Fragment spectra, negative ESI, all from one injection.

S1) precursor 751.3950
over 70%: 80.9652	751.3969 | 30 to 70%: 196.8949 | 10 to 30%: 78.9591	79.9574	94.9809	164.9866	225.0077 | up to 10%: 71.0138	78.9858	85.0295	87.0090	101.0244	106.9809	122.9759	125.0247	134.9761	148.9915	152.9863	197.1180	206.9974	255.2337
Small ions: 125.0247 C6H5O3-, 87.0090 C3H3O3-, 71.0138 C3H3O2-. No confident formula. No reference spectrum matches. CE 27.5.

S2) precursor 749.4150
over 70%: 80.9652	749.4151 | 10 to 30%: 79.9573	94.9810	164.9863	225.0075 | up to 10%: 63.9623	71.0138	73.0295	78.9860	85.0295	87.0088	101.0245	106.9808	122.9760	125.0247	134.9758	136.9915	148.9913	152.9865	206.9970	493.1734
A weak lead: SQDG 28:2;O, C37H66O13S, [M-H]-. Confidence 0.54. CE 27.5.
Peak assignments: 749.4151 C37H65O13S- (precursor) | 225.0075 C6H9O7S- | 164.9863 C4H5O5S- | 152.9865 C3H5O5S- | 148.9913 C4H5O4S- | 134.9758 C3H3O4S- | 125.0247 C6H5O3- | 122.9760 C2H3O4S- | 106.9808 C2H3O3S- | 94.9810 CH3O3S- | 85.0295 C4H5O2- | 80.9652 HO3S- | 78.9860 CH3O2S- | 71.0138 C3H3O2-

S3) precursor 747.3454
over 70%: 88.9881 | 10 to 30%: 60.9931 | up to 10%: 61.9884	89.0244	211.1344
Formula candidates: C36H51N4O13- (score 0.13, explains 96%). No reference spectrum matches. CE 27.5.

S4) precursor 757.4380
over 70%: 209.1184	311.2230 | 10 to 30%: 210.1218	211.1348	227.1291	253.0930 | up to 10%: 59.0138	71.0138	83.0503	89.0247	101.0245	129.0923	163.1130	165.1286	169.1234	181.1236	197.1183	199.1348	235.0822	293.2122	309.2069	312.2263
Formula candidates: C39H65O14- (score 0.88, explains 90%). If C39H65O14-: main product ions: 311.2230 C18H31O4-, 293.2122 C18H29O3-, 253.0930 C9H17O8-, 227.1291 C12H19O4-, 211.1348 C12H19O3-, 209.1184 C12H17O3-, 197.1183 C11H17O3-, 169.1234 C10H17O2-, 83.0503 C5H7O-, 71.0138 C3H3O2-, 59.0138 C2H3O2-. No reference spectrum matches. CE 27.5.

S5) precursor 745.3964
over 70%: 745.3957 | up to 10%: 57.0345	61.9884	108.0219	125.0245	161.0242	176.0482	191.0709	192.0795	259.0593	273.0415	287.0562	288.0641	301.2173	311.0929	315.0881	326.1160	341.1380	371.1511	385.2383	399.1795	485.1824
Small ions: 125.0245 C6H5O3-, 57.0345 C3H5O-. No confident formula. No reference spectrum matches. CE 27.5.

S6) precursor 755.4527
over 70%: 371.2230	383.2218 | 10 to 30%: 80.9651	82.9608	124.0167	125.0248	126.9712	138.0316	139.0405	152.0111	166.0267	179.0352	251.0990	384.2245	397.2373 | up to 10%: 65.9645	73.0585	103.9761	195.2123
Small ions: 139.0405 C7H7O3-, 125.0248 C6H5O3-. No confident formula. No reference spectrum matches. CE 27.5.

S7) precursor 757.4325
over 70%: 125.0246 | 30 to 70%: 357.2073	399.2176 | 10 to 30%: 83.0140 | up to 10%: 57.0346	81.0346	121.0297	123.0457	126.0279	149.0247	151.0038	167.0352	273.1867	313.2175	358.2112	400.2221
Small ions: 125.0246 C6H5O3-, 83.0140 C4H3O2-, 81.0346 C5H5O-, 57.0346 C3H5O-. No confident formula. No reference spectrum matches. CE 27.5.

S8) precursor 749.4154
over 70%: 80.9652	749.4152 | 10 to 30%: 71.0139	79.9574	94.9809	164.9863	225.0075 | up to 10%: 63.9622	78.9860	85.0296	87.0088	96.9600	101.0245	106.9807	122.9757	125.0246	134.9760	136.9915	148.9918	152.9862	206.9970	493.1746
A weak lead: SQDG 28:2;O, C37H66O13S, [M-H]-. Confidence 0.54. CE 27.5.
Peak assignments: 749.4152 C37H65O13S- (precursor) | 225.0075 C6H9O7S- | 206.9970 C6H7O6S- | 164.9863 C4H5O5S- | 152.9862 C3H5O5S- | 148.9918 C4H5O4S- | 134.9760 C3H3O4S- | 122.9757 C2H3O4S- | 94.9809 CH3O3S- | 80.9652 HO3S- | 78.9860 CH3O2S- | 71.0139 C3H3O2-

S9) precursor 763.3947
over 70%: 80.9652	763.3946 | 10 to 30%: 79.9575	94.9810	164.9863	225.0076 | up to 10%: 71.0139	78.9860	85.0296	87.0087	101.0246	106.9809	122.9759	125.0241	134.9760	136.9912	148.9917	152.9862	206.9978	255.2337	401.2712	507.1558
A weak lead: SQDG 28:3;O2, C37H64O14S, [M-H]-. Confidence 0.66. CE 27.5.
Peak assignments: 763.3946 C37H63O14S- (precursor) | 507.1558 C21H31O12S- | 225.0076 C6H9O7S- | 206.9978 C6H7O6S- | 164.9863 C4H5O5S- | 152.9862 C3H5O5S- | 148.9917 C4H5O4S- | 134.9760 C3H3O4S- | 125.0241 C6H5O3- | 122.9759 C2H3O4S- | 106.9809 C2H3O3S- | 101.0246 C4H5O3- | 94.9810 CH3O3S- | 85.0296 C4H5O2- | 80.9652 HO3S- | 78.9860 CH3O2S- | 71.0139 C3H3O2-

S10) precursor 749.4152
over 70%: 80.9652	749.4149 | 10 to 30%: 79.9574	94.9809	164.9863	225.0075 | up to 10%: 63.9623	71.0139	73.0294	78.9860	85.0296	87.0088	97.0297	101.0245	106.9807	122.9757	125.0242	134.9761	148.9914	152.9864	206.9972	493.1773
A weak lead: SQDG 28:2;O, C37H66O13S, [M-H]-. Confidence 0.54. CE 27.5.
Peak assignments: 749.4149 C37H65O13S- (precursor) | 225.0075 C6H9O7S- | 164.9863 C4H5O5S- | 152.9864 C3H5O5S- | 148.9914 C4H5O4S- | 134.9761 C3H3O4S- | 125.0242 C6H5O3- | 122.9757 C2H3O4S- | 94.9809 CH3O3S- | 85.0296 C4H5O2- | 80.9652 HO3S- | 78.9860 CH3O2S- | 71.0139 C3H3O2-

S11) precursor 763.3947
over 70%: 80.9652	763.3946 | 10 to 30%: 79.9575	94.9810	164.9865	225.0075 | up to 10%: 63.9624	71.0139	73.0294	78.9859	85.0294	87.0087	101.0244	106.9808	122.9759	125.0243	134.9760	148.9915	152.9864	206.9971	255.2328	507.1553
A weak lead: SQDG 28:3;O2, C37H64O14S, [M-H]-. Confidence 0.66. CE 27.5.
Peak assignments: 763.3946 C37H63O14S- (precursor) | 225.0075 C6H9O7S- | 164.9865 C4H5O5S- | 152.9864 C3H5O5S- | 148.9915 C4H5O4S- | 134.9760 C3H3O4S- | 94.9810 CH3O3S- | 87.0087 C3H3O3- | 85.0294 C4H5O2- | 80.9652 HO3S- | 78.9859 CH3O2S- | 71.0139 C3H3O2-

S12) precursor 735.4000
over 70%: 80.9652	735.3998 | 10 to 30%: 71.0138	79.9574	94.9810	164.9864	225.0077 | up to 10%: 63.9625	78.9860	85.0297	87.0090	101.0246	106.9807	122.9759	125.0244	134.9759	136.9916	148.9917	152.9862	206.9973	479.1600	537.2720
Likely formula C36H64O13S ([M-H]-, ion C36H63O13S-). Confidence 0.88. CE 27.5.
Peak assignments: 735.3998 C36H63O13S- (precursor) | 225.0077 C6H9O7S- | 164.9864 C4H5O5S- | 152.9862 C3H5O5S- | 148.9917 C4H5O4S- | 134.9759 C3H3O4S- | 122.9759 C2H3O4S- | 106.9807 C2H3O3S- | 94.9810 CH3O3S- | 87.0090 C3H3O3- | 80.9652 HO3S- | 78.9860 CH3O2S- | 71.0138 C3H3O2-

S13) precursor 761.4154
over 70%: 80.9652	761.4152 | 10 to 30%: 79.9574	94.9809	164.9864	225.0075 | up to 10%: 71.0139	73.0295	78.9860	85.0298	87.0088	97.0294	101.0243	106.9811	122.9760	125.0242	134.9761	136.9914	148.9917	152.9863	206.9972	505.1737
A weak lead: SQDG 29:3;O, C38H66O13S, [M-H]-. Confidence 0.56. CE 27.5.
Peak assignments: 761.4152 C38H65O13S- (precursor) | 225.0075 C6H9O7S- | 206.9972 C6H7O6S- | 164.9864 C4H5O5S- | 152.9863 C3H5O5S- | 148.9917 C4H5O4S- | 134.9761 C3H3O4S- | 125.0242 C6H5O3- | 122.9760 C2H3O4S- | 106.9811 C2H3O3S- | 94.9809 CH3O3S- | 85.0298 C4H5O2- | 80.9652 HO3S- | 78.9860 CH3O2S- | 71.0139 C3H3O2-

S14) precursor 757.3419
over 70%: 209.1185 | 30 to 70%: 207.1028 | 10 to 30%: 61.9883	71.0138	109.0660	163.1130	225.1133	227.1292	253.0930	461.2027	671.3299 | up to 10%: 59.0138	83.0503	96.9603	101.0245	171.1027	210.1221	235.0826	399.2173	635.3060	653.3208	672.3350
Best ion formula, uncertain: C34H58ClO16-. Confidence 0.56. CE 27.5.
Peak assignments: 671.3299 C33H51O14- (CH7ClO2 lost) | 653.3208 C33H49O13- | 635.3060 C27H52ClO14- | 461.2027 C21H33O11- | 253.0930 C9H17O8- | 227.1292 C12H19O4- | 225.1133 C12H17O4- | 209.1185 C12H17O3- | 207.1028 C12H15O3- | 163.1130 C11H15O- | 109.0660 C7H9O- | 101.0245 C4H5O3- | 83.0503 C5H7O- | 71.0138 C3H3O2- | 59.0138 C2H3O2-

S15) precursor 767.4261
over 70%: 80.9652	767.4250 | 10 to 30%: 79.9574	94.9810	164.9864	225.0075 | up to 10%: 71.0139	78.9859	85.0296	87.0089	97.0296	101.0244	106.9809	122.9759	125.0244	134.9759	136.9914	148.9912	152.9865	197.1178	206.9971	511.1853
A weak lead: SQDG 28:1;O2, C37H68O14S, [M-H]-. Confidence 0.78. CE 27.5.
Peak assignments: 767.4250 C37H67O14S- (precursor) | 225.0075 C6H9O7S- | 164.9864 C4H5O5S- | 152.9865 C3H5O5S- | 148.9912 C4H5O4S- | 134.9759 C3H3O4S- | 122.9759 C2H3O4S- | 106.9809 C2H3O3S- | 94.9810 CH3O3S- | 87.0089 C3H3O3- | 80.9652 HO3S- | 78.9859 CH3O2S- | 71.0139 C3H3O2-

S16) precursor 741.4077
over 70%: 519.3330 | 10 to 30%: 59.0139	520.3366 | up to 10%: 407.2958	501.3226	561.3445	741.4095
Tentatively CC1CCC2(C(=O)OC3OC(CO)C(O)C(O)C3O)CCC3(C)C(=CCC4C5(C)CC(O)C(O)C(CO)(CO)C5CCC43C)C2C1(C)O or a related isomer (C36H58O12, [M+CH3COO]-). Confidence 0.52. CE 27.5.
Ranked candidates for C36H58O12 [M+CH3COO]-: 0.04 CC1(C)CCC2(C(=O)OC3OC(CO)C(O)C(O)C3O)CCC3(C)C(=CCC4C5(C)CC(O)C(O)C(CO)(CO)C5CCC43C)C2C1O | 0.04 CC1CCC2(C(=O)OC3OC(CO)C(O)C(O)C3O)CCC3(C)C(=CCC4C5(C)CC(O)C(O)C(CO)(CO)C5CCC43C)C2C1(C)O | 0.03 CC1(O)C(CO)CCC2(C(=O)OC3OC(CO)C(O)C(O)C3O)CCC3(C)C(=CCC4C5(C)CC(O)C(O)C(C)(CO)C5CCC43C)C21 | 0.89 other
Peak assignments: 741.4095 C38H61O14- (precursor) | 519.3330 C30H47O7- | 501.3226 C30H45O6- | 59.0139 C2H3O2-

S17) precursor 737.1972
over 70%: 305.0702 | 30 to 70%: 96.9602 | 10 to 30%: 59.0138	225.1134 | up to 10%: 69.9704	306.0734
Small ions: 59.0138 C2H3O2-. Formula candidates: C30H41O19S- (score 0.10, explains 92%). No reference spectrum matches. CE 27.5.

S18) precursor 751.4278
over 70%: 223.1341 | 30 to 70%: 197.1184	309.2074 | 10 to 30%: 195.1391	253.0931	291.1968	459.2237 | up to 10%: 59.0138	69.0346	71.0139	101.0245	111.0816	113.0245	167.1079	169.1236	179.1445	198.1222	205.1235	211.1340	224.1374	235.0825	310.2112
Formula candidates: C40H63O13- (score 0.87, explains 90%). If C40H63O13-: main product ions: 459.2237 C22H35O10-, 309.2074 C18H29O4-, 291.1968 C18H27O3-, 253.0931 C9H17O8-, 235.0825 C9H15O7-, 223.1341 C13H19O3-, 211.1340 C12H19O3-, 205.1235 C13H17O2-, 197.1184 C11H17O3-, 195.1391 C12H19O2-, 111.0816 C7H11O-, 101.0245 C4H5O3-, 71.0139 C3H3O2-, 59.0138 C2H3O2-. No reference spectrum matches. CE 27.5.

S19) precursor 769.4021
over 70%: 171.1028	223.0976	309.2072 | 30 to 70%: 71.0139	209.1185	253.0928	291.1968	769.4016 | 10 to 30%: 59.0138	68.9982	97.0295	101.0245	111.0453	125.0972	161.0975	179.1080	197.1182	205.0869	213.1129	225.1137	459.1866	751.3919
Best ion formula, uncertain: C39H61O15-. Confidence 0.75. CE 27.5.
Peak assignments: 769.4016 C39H61O15- (precursor) | 751.3919 C39H59O14- (H2O lost) | 459.1866 C21H31O11- | 309.2072 C18H29O4- | 291.1968 C18H27O3- | 253.0928 C9H17O8- | 225.1137 C12H17O4- | 223.0976 C12H15O4- | 213.1129 C11H17O4- | 209.1185 C12H17O3- | 205.0869 C12H13O3- | 197.1182 C11H17O3- | 179.1080 C11H15O2- | 171.1028 C9H15O3- | 161.0975 C11H13O- | 125.0972 C8H13O- | 111.0453 C6H7O2- | 101.0245 C4H5O3- | 97.0295 C5H5O2- | 71.0139 C3H3O2- | 68.9982 C3HO2- | 59.0138 C2H3O2-

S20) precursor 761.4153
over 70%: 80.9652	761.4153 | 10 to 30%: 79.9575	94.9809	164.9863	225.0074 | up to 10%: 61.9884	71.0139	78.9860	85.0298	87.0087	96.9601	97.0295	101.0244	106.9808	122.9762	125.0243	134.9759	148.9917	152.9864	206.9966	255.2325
Best ion formula, uncertain: C38H65O13S-. Confidence 0.56. CE 27.5.
Peak assignments: 761.4153 C38H65O13S- (precursor) | 225.0074 C6H9O7S- | 164.9863 C4H5O5S- | 152.9864 C3H5O5S- | 148.9917 C4H5O4S- | 134.9759 C3H3O4S- | 122.9762 C2H3O4S- | 106.9808 C2H3O3S- | 94.9809 CH3O3S- | 87.0087 C3H3O3- | 85.0298 C4H5O2- | 80.9652 HO3S- | 78.9860 CH3O2S- | 71.0139 C3H3O2-

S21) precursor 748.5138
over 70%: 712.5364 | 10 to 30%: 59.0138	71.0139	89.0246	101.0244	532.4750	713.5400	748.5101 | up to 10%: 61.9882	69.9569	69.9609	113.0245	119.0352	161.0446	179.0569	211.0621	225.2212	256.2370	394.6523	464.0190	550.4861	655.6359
A weak lead: HexCer 34:2;O3, C40H75NO9, [M+Cl]-. Confidence 0.53. CE 27.5.
Peak assignments: 748.5101 C40H75ClNO9- (precursor) | 712.5364 C40H74NO9- (HCl lost) | 550.4861 C34H64NO4- | 532.4750 C34H62NO3- | 179.0569 C6H11O6- | 119.0352 C4H7O4- | 113.0245 C5H5O3- | 101.0244 C4H5O3- | 89.0246 C3H5O3- | 71.0139 C3H3O2- | 59.0138 C2H3O2-

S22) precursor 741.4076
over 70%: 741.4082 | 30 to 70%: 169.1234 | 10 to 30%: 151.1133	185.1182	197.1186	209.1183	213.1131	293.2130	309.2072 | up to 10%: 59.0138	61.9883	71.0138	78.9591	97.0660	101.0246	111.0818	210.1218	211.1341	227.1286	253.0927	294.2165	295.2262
Best ion formula, uncertain: C38H61O14-. Confidence 0.77. CE 27.5.
Peak assignments: 741.4082 C38H61O14- (precursor) | 309.2072 C18H29O4- | 293.2130 C18H29O3- | 253.0927 C9H17O8- | 227.1286 C12H19O4- | 213.1131 C11H17O4- | 211.1341 C12H19O3- | 209.1183 C12H17O3- | 197.1186 C11H17O3- | 185.1182 C10H17O3- | 169.1234 C10H17O2- | 151.1133 C10H15O- | 111.0818 C7H11O- | 101.0246 C4H5O3- | 97.0660 C6H9O- | 71.0138 C3H3O2- | 59.0138 C2H3O2-

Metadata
Organism listed for the study: Syzygium hancei
Mass spectrometer: Q Exactive
Title: Reference metabolome of Syzygium hancei, several tissues, redundant spectra removed
